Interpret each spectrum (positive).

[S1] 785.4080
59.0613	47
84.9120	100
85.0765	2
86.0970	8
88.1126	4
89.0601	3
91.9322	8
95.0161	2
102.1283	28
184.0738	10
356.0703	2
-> Low-mass fragments fit 102.1283 C6H16N+, 86.0970 C5H12N+, 59.0613 C2H7N2+. No confident formula. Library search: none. RT 4.7 min.

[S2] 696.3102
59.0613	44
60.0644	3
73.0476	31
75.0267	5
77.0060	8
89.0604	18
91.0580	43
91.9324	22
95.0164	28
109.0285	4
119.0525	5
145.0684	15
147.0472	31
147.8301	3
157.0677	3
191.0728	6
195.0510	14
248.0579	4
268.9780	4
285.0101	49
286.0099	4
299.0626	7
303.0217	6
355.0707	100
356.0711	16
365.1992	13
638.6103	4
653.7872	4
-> Low-mass fragments fit 89.0604 C4H9O2+, 59.0613 C2H7N2+. Possible markers: 89.0604 (polyethylene glycol unit). No confident formula. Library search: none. RT 4.7 min.

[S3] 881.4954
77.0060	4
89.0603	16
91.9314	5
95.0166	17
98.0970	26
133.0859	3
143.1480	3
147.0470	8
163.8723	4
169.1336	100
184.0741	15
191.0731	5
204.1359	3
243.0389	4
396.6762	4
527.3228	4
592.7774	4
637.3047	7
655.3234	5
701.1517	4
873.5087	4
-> Low-mass fragments fit 98.0970 C6H12N+, 89.0603 C4H9O2+. Possible markers: 89.0603 (polyethylene glycol unit). No confident formula. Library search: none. RT 4.8 min.

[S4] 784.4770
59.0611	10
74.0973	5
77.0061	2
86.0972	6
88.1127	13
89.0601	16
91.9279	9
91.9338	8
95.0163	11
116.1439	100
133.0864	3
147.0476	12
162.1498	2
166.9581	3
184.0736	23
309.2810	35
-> Low-mass fragments fit 116.1439 C7H18N+, 89.0601 C4H9O2+, 88.1127 C5H14N+, 86.0972 C5H12N+, 59.0611 C2H7N2+. Possible markers: 89.0601 (polyethylene glycol unit). No confident formula. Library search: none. RT 5.0 min.

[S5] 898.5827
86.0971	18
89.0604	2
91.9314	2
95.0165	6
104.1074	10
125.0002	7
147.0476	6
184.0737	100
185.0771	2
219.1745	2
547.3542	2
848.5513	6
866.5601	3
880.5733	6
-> Low-mass fragments fit 104.1074 C5H14NO+, 86.0971 C5H12N+. No confident formula. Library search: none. RT 5.0 min.

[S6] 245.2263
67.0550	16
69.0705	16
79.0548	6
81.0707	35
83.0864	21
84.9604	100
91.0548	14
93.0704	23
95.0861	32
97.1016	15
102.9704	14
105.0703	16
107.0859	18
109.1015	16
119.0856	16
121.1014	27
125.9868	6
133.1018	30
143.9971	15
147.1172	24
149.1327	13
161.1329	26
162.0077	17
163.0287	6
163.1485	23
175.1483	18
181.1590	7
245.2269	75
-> Ion formula C18H29+; adduct and structure open. Estimated probability 1.00. RT 5.2 min.
Assigned peaks: 67.0550: C5H7+; 69.0705: C5H9+; 79.0548: C6H7+; 81.0707: C6H9+; 83.0864: C6H11+; 91.0548: C7H7+; 93.0704: C7H9+; 95.0861: C7H11+; 97.1016: C7H13+; 105.0703: C8H9+; 107.0859: C8H11+; 109.1015: C8H13+; 119.0856: C9H11+; 121.1014: C9H13+; 133.1018: C10H13+; 147.1172: C11H15+ (C7H14 lost); 149.1327: C11H17+ (C7H12 lost); 161.1329: C12H17+ (C6H12 lost); 163.1485: C12H19+ (C6H10 lost); 175.1483: C13H19+ (C5H10 lost); 245.2269: precursor

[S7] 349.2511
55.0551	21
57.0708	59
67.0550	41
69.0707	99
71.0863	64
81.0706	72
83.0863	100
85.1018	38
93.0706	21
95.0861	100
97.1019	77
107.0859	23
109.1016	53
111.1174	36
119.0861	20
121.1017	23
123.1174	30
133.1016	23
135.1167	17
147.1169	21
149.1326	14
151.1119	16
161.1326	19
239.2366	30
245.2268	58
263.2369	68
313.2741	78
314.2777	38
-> C19H38ClO3+; most likely C19H37ClO3 as [M+H]+. No structure assigned. This ion alone may not settle the call. Estimated probability 0.75. RT 5.3 min.
Assigned peaks: 55.0551: C4H7+; 57.0708: C4H9+; 67.0550: C5H7+; 69.0707: C5H9+; 71.0863: C5H11+; 81.0706: C6H9+; 83.0863: C6H11+; 85.1018: C6H13+; 93.0706: C7H9+; 95.0861: C7H11+; 97.1019: C7H13+; 107.0859: C8H11+; 109.1016: C8H13+; 111.1174: C8H15+; 119.0861: C9H11+; 121.1017: C9H13+; 123.1174: C9H15+; 133.1016: C10H13+; 135.1167: C10H15+; 147.1169: C11H15+; 149.1326: C11H17+; 151.1119: C10H15O+; 161.1326: C12H17+; 239.2366: C16H31O+; 245.2268: C18H29+; 263.2369: C18H31O+ (CH7ClO2 lost); 313.2741: C19H37O3+ (HCl lost)

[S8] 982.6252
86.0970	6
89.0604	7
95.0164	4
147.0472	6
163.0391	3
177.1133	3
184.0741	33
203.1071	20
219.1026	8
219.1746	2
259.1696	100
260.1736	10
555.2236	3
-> Low-mass fragments fit 89.0604 C4H9O2+, 86.0970 C5H12N+. No confident formula. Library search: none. RT 5.3 min.

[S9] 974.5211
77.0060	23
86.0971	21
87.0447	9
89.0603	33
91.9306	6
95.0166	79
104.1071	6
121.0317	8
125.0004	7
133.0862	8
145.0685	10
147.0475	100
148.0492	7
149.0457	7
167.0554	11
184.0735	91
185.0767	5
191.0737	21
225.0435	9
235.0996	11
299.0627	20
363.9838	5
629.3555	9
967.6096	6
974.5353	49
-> Low-mass fragments fit 104.1071 C5H14NO+, 89.0603 C4H9O2+, 87.0447 C4H7O2+, 86.0971 C5H12N+. Possible markers: 89.0603 (polyethylene glycol unit). No confident formula. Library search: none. RT 5.4 min.

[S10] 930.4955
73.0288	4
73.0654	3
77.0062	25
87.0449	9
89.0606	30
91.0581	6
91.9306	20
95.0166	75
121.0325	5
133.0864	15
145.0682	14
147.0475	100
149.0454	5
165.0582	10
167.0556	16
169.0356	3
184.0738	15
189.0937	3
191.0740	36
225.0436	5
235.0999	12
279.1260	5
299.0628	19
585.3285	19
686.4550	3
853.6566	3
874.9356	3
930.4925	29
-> Low-mass fragments fit 89.0606 C4H9O2+, 87.0449 C4H7O2+. Possible markers: 89.0606 (polyethylene glycol unit). No confident formula. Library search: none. RT 5.4 min.

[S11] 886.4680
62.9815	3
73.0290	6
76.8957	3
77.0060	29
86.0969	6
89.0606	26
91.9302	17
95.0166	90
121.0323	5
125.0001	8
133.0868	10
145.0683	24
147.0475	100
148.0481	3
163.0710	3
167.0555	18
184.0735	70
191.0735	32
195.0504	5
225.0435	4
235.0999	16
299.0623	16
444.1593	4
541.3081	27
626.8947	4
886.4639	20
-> Low-mass fragments fit 89.0606 C4H9O2+, 86.0969 C5H12N+, 73.0290 C3H5O2+. Possible markers: 89.0606 (polyethylene glycol unit). No confident formula. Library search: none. RT 5.5 min.

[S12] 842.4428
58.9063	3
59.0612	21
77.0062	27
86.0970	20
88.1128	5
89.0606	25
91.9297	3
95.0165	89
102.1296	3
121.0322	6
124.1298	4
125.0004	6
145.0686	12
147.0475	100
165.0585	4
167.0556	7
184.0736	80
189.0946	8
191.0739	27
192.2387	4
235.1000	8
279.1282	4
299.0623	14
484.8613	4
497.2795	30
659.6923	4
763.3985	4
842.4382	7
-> Low-mass fragments fit 89.0606 C4H9O2+, 88.1128 C5H14N+, 86.0970 C5H12N+, 59.0612 C2H7N2+. Possible markers: 89.0606 (polyethylene glycol unit). No confident formula. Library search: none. RT 5.6 min.

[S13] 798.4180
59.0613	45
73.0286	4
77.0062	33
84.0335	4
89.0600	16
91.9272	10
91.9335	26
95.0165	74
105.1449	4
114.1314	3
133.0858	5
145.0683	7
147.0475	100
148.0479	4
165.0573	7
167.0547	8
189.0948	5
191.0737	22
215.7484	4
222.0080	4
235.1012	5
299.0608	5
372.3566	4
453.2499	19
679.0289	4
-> Low-mass fragments fit 89.0600 C4H9O2+, 59.0613 C2H7N2+. Possible markers: 89.0600 (polyethylene glycol unit). No confident formula. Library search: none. RT 5.7 min.

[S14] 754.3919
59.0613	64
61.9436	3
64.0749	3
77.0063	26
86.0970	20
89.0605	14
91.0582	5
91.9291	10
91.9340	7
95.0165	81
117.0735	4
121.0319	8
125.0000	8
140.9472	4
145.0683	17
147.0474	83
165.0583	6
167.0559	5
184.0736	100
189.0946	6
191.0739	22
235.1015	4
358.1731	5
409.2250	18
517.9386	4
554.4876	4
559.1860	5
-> Low-mass fragments fit 89.0605 C4H9O2+, 86.0970 C5H12N+, 59.0613 C2H7N2+. No confident formula. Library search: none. RT 5.8 min.

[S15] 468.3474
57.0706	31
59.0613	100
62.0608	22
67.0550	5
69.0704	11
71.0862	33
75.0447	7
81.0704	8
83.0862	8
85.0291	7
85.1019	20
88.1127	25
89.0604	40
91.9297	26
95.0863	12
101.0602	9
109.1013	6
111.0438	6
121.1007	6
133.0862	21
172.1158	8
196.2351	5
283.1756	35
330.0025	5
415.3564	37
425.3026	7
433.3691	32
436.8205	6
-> Ion formula probably C23H51NO6P+. This scan alone may not settle the call. RT 5.8 min.

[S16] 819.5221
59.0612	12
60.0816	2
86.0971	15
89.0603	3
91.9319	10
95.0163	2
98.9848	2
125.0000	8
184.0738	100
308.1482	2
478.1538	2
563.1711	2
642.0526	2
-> Low-mass fragments fit 86.0971 C5H12N+, 59.0612 C2H7N2+. No confident formula. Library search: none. RT 6.0 min.

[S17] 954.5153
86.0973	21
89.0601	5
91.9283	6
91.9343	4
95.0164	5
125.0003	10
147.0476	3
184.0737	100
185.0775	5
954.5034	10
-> Low-mass fragments fit 89.0601 C4H9O2+, 86.0973 C5H12N+. No confident formula. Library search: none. RT 6.4 min.

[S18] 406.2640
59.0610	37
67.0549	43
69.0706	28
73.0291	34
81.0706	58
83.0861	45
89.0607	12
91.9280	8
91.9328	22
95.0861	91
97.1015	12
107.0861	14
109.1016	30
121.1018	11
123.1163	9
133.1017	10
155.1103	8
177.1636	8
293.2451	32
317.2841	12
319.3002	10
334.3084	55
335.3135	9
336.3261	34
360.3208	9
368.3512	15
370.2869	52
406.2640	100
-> Low-mass fragments fit 133.1017 C10H13+, 121.1018 C9H13+, 109.1016 C8H13+, 107.0861 C8H11+, 97.1015 C7H13+, 95.0861 C7H11+, 89.0607 C4H9O2+, 83.0861 C6H11+, 81.0706 C6H9+, 73.0291 C3H5O2+, 69.0706 C5H9+, 67.0549 C5H7+, 59.0610 C2H7N2+. No confident formula. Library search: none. RT 6.9 min.

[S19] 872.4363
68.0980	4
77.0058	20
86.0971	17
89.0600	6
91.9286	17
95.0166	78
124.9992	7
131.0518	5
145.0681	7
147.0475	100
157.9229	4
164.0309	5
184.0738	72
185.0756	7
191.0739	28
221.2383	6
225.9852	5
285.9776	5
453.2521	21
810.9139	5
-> Low-mass fragments fit 89.0600 C4H9O2+, 86.0971 C5H12N+. No confident formula. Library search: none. RT 7.0 min.

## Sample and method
Organism or sample type: Homo sapiens
Mass spectrometer: Q-Exactive
Preparation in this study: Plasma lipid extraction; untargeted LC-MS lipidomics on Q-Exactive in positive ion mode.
Clinical group: normal control
Material: plasma
Method: positive mode LC-MS, Q-Exactive
Study: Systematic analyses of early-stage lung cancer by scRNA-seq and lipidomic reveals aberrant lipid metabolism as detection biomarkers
